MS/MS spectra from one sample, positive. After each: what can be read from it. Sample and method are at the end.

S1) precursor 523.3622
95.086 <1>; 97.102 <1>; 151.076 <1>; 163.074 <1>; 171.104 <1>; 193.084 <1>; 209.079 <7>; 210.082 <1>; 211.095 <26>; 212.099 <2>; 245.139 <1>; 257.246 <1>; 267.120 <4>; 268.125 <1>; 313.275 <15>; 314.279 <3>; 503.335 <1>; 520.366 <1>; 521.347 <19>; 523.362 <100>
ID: Ion formula probably C28H52NaO7+. tR 544 s.
Peak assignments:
- m/z 209.079 C9H14NaO4+
- m/z 313.275 C19H37O3+
- m/z 523.362 C28H52NaO7+ precursor

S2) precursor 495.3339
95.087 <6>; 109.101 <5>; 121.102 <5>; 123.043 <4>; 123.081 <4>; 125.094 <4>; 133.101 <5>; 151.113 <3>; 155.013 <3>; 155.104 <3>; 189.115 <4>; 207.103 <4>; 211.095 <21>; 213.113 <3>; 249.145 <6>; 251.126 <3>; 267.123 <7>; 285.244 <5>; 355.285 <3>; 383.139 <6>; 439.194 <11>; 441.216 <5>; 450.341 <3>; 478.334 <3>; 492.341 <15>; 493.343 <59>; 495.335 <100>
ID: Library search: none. No formula scored well. Low-mass fragments fit 121.102 C9H13+, 95.087 C7H11+. tR 513 s.

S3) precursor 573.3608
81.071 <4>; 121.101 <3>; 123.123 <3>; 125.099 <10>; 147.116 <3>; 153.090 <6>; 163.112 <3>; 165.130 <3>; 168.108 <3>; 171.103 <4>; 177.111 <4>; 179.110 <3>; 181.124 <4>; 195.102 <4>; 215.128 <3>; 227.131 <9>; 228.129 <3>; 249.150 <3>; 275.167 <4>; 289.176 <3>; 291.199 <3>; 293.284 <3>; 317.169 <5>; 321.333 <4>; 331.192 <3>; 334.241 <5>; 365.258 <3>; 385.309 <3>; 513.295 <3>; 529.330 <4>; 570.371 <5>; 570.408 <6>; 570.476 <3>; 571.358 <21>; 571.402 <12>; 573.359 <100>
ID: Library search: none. No formula scored well. Low-mass fragments fit 165.130 C11H17O+, 81.071 C6H9+. tR 524 s.

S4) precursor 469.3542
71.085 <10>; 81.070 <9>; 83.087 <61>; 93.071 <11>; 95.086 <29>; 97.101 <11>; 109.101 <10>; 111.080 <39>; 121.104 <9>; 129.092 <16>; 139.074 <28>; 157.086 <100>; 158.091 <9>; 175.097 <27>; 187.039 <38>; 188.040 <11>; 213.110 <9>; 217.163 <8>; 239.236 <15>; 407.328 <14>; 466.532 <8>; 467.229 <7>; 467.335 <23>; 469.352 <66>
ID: Ion formula probably C27H49O6+. Confidence 0.88. tR 541 s.
Peak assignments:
- m/z 71.085 C5H11+
- m/z 81.070 C6H9+
- m/z 83.087 C6H11+
- m/z 93.071 C7H9+
- m/z 95.086 C7H11+
- m/z 97.101 C7H13+
- m/z 109.101 C8H13+
- m/z 111.080 C7H11O+
- m/z 129.092 C7H13O2+
- m/z 139.074 C8H11O2+
- m/z 157.086 C8H13O3+
- m/z 175.097 C8H15O4+
- m/z 213.110 C11H17O4+
- m/z 239.236 C16H31O+
- m/z 469.352 C27H49O6+ precursor

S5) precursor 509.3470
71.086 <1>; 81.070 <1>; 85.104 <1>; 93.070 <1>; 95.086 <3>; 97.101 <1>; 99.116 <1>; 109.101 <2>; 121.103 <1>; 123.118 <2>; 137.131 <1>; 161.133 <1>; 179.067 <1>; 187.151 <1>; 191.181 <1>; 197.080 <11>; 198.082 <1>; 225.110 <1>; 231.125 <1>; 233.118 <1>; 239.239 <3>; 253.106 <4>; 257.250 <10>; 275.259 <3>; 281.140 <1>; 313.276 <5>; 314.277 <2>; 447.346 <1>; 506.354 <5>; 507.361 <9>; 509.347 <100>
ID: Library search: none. No formula scored well. Low-mass fragments fit 123.118 C9H15+, 121.103 C9H13+, 97.101 C7H13+, 71.086 C5H11+. tR 538 s.

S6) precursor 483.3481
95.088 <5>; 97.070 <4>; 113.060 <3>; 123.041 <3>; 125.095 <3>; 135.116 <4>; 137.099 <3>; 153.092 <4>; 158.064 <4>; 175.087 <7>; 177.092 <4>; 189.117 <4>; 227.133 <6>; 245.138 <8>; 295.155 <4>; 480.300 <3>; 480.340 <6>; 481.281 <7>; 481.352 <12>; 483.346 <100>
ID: Ion formula probably C31H47O4+. A better scan would help confirm this. tR 512 s.

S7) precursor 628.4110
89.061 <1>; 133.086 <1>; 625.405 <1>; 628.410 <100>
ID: Ion C30H62NO10S+, likely [M+NH4]+ of C30H58O10S; structure open. Confidence 0.72. tR 535 s.
Candidates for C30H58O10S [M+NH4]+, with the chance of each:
- 39% CCCCCCCCC=CCCCCCCCCOCCOCCOCCOCCOCCOC(=O)CS(=O)(=O)O
- 61% none of these
Peak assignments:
- m/z 89.061 C4H9O2+
- m/z 133.086 C6H13O3+
- m/z 628.410 C30H62NO10S+ precursor

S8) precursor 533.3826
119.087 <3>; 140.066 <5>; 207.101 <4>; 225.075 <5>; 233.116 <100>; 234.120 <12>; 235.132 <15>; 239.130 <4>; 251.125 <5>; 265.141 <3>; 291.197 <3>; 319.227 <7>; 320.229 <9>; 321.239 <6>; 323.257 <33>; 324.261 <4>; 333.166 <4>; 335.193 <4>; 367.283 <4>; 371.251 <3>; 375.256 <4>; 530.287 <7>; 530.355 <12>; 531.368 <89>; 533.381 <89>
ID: Ion formula probably C30H54NaO6+. Confidence 0.50. tR 520 s.
Peak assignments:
- m/z 251.125 C12H20NaO4+
- m/z 321.239 C18H34NaO3+
- m/z 333.166 C17H26NaO5+
- m/z 533.381 C30H54NaO6+ precursor

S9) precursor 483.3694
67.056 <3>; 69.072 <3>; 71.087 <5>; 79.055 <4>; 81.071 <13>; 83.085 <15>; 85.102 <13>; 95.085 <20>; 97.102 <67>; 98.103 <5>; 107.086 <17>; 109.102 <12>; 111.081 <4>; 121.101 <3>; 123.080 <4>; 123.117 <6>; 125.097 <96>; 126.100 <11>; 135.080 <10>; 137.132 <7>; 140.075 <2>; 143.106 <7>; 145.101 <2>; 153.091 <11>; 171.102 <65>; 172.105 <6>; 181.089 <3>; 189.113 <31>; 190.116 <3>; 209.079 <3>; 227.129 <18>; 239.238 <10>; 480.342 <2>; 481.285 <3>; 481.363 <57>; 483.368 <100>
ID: Ion formula probably C28H51O6+. Another ion of the same compound would help confirm this. Confidence 0.81. tR 548 s.
Peak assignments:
- m/z 71.087 C5H11+
- m/z 81.071 C6H9+
- m/z 83.085 C6H11+
- m/z 85.102 C6H13+
- m/z 95.085 C7H11+
- m/z 97.102 C7H13+
- m/z 107.086 C8H11+
- m/z 109.102 C8H13+
- m/z 111.081 C7H11O+
- m/z 123.080 C8H11O+
- m/z 123.117 C9H15+
- m/z 125.097 C8H13O+
- m/z 135.080 C9H11O+
- m/z 137.132 C10H17+
- m/z 143.106 C8H15O2+
- m/z 153.091 C9H13O2+
- m/z 171.102 C9H15O3+
- m/z 189.113 C9H17O4+
- m/z 227.129 C12H19O4+
- m/z 239.238 C16H31O+

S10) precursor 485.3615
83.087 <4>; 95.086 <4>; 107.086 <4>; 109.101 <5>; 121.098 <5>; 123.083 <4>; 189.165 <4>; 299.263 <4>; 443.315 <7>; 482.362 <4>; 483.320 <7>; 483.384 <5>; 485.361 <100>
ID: Ion C29H50NaO4+, likely [M+Na]+ of C29H50O4; structure open. Likely class: Prenol lipids. Another ion of the same compound would help confirm this. Confidence 0.83. tR 531 s.
Peak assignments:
- m/z 83.087 C6H11+
- m/z 95.086 C7H11+
- m/z 107.086 C8H11+
- m/z 123.083 C8H11O+
- m/z 189.165 C14H21+
- m/z 443.315 C26H44NaO4+ loss of C3H6
- m/z 485.361 C29H50NaO4+ precursor

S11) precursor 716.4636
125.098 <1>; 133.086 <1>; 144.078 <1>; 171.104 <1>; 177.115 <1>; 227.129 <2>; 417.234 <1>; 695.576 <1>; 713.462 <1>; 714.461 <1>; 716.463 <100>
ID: Ion formula probably C34H70NO12S+. Confidence 0.51. tR 530 s.
Peak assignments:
- m/z 125.098 C8H13O+
- m/z 133.086 C6H13O3+
- m/z 171.104 C9H15O3+
- m/z 227.129 C12H19O4+
- m/z 417.234 C17H37O11+

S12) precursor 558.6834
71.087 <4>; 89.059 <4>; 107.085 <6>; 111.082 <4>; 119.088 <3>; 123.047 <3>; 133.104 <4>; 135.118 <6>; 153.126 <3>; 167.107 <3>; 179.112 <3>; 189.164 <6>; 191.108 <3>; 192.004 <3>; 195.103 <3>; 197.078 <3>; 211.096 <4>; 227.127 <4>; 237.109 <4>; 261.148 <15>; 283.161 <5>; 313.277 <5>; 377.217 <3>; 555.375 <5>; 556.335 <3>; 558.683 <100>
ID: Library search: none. No formula scored well. Low-mass fragments fit 89.059 C4H9O2+, 71.087 C5H11+. Possible markers: 89.059 (polyethylene glycol unit). tR 526 s.

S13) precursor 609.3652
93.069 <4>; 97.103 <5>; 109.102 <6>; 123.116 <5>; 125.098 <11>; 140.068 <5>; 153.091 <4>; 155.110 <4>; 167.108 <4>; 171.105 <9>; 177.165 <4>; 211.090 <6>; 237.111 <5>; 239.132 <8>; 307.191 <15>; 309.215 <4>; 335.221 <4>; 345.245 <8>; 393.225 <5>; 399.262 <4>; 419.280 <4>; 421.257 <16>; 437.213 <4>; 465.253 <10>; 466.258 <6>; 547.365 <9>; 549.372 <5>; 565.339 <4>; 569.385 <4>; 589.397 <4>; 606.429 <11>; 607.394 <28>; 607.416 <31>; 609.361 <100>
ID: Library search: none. No formula scored well. Low-mass fragments fit 109.102 C8H13+, 97.103 C7H13+. tR 515 s.

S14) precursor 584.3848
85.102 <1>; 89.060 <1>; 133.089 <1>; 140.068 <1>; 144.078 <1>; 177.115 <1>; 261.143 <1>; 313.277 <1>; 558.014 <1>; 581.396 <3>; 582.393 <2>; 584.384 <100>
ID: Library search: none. No formula scored well. Low-mass fragments fit 89.060 C4H9O2+, 85.102 C6H13+. Possible markers: 89.060 (polyethylene glycol unit). tR 539 s.

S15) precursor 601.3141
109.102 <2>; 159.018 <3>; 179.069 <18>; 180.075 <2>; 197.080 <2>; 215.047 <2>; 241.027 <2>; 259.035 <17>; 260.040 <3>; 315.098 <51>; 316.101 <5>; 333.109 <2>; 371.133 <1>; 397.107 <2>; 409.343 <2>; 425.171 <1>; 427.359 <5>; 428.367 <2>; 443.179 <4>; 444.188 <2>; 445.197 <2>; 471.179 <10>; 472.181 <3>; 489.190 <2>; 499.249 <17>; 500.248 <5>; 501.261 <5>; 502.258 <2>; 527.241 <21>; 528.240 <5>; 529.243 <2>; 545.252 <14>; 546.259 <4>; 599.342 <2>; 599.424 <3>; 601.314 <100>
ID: Ion C28H51NaO10P+, likely [M+Na]+ of C28H51O10P; structure open. A better scan would help confirm this. Confidence 0.76. tR 527 s.
Peak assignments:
- m/z 159.018 C4H9NaO3P+
- m/z 427.359 C27H48NaO2+
- m/z 443.179 C19H33NaO8P+
- m/z 471.179 C20H33NaO9P+
- m/z 527.241 C24H41NaO9P+ loss of C4H10O
- m/z 545.252 C24H43NaO10P+ loss of C4H8
- m/z 601.314 C28H51NaO10P+ precursor

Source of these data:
Species: Homo sapiens
Mass spectrometer: maXis
Study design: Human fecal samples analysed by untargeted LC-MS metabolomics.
Preparation in this study: C18 reversed-phase UPLC coupled to Bruker Daltonics maXis Impact QTOF mass spectrometer.
Run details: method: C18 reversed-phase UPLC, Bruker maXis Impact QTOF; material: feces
Project: ONR - Human- QTOF
